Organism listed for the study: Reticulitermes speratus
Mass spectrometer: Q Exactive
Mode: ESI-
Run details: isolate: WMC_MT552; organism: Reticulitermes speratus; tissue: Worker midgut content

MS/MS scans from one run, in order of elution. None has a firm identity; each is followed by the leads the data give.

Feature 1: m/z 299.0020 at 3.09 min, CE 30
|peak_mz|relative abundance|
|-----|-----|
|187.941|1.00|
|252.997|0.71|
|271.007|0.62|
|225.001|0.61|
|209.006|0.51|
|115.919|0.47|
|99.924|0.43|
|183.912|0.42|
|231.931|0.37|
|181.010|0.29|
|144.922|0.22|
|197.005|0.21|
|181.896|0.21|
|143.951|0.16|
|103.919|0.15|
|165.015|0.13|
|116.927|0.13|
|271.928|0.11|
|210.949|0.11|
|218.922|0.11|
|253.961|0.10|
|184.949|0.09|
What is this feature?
Mass differences fit CO to 271.007, CH2O2 to 252.997, C2H2O3 to 225.001.

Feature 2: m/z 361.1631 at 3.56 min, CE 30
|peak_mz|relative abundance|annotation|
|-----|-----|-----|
|236.105|1.00|C13H16O4-•|
|221.154|0.50||
|293.176|0.28|C17H25O4-|
|220.147|0.27|C14H20O2-•|
|174.955|0.24||
|146.960|0.12||
|222.157|0.11||
|92.031|0.10||
|358.841|0.09||
Annotation?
[M-H+HCOONa]- of C17H26O4; best candidate, uncertain: CC(C)(C)C1=CC(O)(CCC(=O)O)C=C(C(C)(C)C)C1=O. This ion alone may not settle the call. Confidence 0.64.

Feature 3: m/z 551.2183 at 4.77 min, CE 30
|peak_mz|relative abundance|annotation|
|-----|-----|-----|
|268.098|1.00|C16H14NO3-|
|224.108|0.28||
|120.044|0.17||
|269.100|0.11||
|147.043|0.05||
|174.955|0.04||
|225.111|0.04||
|132.044|0.03||
Best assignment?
Best ion formula, uncertain: C33H31N2O6-. Likely class: Carboxylic acids and derivatives. Confidence 0.85.

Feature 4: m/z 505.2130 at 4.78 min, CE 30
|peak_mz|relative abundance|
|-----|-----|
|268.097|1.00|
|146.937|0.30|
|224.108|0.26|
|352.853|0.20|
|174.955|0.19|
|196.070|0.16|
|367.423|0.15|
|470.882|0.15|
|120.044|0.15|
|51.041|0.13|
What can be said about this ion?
[M-H]- of C32H30N2O4, probably Asperphenamate, O=C(NC(COC(=O)C(Cc1ccccc1)NC(=O)c1ccccc1)Cc1ccccc1)c1ccccc1.

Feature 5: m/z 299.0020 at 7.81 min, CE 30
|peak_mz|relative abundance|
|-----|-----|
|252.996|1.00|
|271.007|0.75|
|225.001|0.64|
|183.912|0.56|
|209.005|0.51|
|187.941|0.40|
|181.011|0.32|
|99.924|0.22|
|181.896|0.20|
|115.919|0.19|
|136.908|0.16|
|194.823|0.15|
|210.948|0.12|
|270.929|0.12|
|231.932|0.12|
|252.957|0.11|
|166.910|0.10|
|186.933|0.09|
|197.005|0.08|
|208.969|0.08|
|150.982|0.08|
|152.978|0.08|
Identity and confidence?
Mass differences fit CH2O2 to 252.996, C2H2O3 to 225.001.

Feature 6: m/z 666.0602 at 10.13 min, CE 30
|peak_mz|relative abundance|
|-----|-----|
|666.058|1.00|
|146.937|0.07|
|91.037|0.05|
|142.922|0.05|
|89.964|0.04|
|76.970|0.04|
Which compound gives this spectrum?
Likely inorganic or metal-containing ion. Confidence 0.65.

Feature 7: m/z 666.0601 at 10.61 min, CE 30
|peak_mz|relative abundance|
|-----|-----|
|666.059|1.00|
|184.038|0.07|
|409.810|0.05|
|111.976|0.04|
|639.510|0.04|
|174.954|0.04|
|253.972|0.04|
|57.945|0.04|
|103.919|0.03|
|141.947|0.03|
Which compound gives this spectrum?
Likely inorganic or metal-containing ion. Confidence 0.65.

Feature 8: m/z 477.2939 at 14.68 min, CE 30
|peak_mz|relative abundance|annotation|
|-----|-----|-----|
|409.307|1.00|C23H41N2O4-|
|145.061|0.33|C3H10N2NaO3-|
|127.050|0.30|C3H8N2NaO2-|
|347.306|0.26|C20H40N2NaO-|
|308.809|0.19||
|364.799|0.18||
|410.309|0.12||
|352.801|0.10||
|264.817|0.09||
|103.919|0.08||
|391.295|0.08|C21H40N2NaO3-|
|218.868|0.08||
|236.879|0.07||
|352.871|0.07||
|326.816|0.07||
|439.044|0.06||
|422.654|0.06||
|449.178|0.06||
|148.900|0.05||
|77.011|0.05|C2H2N2Na-|
|229.227|0.05||
|174.879|0.05||
What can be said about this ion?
C24H42N2NaO6-; most likely C23H42N2O4 as [M-H+HCOONa]-. No structure assigned. This ion alone may not settle the call. Confidence 0.78.

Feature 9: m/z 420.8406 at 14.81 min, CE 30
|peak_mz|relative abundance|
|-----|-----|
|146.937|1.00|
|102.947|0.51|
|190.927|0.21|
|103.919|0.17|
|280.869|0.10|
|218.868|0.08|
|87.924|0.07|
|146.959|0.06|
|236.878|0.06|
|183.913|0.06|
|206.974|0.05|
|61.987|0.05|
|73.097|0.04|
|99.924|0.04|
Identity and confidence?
Likely inorganic or metal-containing ion. Confidence 0.80.

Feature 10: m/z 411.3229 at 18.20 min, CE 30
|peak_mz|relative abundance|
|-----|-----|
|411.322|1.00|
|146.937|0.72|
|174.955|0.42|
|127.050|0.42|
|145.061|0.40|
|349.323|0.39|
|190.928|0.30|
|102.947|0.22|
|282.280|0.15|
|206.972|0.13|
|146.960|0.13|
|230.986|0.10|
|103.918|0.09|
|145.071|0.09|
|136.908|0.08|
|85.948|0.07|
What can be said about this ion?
Best ion formula, uncertain: C23H43N2O4-.

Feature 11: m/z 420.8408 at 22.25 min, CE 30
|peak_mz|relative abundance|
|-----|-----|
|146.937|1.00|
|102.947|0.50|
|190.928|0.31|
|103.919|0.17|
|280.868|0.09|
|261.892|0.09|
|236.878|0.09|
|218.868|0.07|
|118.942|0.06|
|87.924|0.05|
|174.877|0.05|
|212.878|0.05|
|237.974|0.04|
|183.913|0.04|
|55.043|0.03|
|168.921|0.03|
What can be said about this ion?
Likely inorganic or metal-containing ion. Confidence 0.80.

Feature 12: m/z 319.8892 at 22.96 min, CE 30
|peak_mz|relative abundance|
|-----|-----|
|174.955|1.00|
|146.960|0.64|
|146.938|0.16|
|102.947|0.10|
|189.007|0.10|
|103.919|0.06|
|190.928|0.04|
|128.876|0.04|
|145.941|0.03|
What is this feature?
Likely inorganic or metal-containing ion. Confidence 0.80.

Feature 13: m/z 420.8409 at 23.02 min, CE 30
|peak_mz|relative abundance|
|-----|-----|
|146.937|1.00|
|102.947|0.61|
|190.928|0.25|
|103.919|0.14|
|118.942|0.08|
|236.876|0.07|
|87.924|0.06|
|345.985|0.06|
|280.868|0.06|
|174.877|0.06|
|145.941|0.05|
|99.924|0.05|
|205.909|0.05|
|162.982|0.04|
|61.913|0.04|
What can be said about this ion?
Likely inorganic or metal-containing ion. Confidence 0.80.

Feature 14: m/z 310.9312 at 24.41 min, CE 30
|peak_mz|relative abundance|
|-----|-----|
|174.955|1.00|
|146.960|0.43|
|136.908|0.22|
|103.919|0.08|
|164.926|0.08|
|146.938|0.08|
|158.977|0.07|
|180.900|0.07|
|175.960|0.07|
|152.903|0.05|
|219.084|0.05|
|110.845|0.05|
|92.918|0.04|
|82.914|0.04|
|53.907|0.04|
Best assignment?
Likely inorganic or metal-containing ion. Confidence 0.80.

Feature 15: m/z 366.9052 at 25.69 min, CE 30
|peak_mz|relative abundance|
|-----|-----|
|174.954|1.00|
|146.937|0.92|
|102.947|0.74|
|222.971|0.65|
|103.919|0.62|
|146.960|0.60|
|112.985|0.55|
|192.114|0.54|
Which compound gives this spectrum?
Likely inorganic or metal-containing ion. Confidence 0.65.

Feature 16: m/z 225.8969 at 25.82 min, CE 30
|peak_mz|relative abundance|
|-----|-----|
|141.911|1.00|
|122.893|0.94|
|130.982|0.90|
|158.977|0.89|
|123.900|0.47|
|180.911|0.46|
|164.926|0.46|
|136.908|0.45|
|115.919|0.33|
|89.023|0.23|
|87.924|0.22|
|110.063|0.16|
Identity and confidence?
Likely inorganic or metal-containing ion. Confidence 0.80.

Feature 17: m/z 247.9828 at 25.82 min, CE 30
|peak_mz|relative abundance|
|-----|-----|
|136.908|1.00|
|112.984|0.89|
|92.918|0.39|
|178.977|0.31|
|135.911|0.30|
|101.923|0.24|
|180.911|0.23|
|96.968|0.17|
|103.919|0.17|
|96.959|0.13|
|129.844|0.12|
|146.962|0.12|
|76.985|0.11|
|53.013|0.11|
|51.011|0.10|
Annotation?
Likely inorganic or metal-containing ion. Confidence 0.80.

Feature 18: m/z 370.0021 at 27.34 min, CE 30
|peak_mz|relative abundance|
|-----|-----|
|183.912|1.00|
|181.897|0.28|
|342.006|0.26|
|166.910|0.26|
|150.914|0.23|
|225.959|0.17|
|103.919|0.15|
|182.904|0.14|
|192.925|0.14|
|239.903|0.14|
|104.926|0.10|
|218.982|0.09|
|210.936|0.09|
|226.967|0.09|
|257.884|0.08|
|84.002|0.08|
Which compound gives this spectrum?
Likely inorganic or metal-containing ion. Confidence 0.80.

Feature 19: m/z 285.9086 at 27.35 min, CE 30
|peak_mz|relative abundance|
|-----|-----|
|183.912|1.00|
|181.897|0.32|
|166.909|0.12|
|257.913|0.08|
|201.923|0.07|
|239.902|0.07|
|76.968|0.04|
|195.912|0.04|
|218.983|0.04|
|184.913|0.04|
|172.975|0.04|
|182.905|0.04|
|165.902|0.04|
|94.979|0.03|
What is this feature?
Likely inorganic or metal-containing ion. Confidence 0.80.

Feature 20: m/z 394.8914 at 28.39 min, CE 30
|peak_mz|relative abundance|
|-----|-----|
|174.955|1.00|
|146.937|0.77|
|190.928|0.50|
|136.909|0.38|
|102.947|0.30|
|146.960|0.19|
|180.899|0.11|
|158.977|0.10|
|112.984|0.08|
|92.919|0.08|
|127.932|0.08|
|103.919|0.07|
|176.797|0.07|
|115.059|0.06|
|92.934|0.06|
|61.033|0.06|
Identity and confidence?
Likely inorganic or metal-containing ion. Confidence 0.80.

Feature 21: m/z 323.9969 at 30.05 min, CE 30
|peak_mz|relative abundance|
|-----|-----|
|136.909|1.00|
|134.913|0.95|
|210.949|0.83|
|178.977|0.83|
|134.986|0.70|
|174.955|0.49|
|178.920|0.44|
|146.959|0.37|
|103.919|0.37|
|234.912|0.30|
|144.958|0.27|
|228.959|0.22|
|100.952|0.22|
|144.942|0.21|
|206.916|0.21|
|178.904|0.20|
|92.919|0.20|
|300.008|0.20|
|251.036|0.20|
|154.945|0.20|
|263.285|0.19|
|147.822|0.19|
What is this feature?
Likely inorganic or metal-containing ion. Confidence 0.80.

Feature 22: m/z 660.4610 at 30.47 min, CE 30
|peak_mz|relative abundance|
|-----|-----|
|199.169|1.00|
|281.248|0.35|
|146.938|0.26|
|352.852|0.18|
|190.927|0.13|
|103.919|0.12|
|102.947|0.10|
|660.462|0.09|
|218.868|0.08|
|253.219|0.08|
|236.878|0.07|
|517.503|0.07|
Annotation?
The ion is C35H67NO8P-.
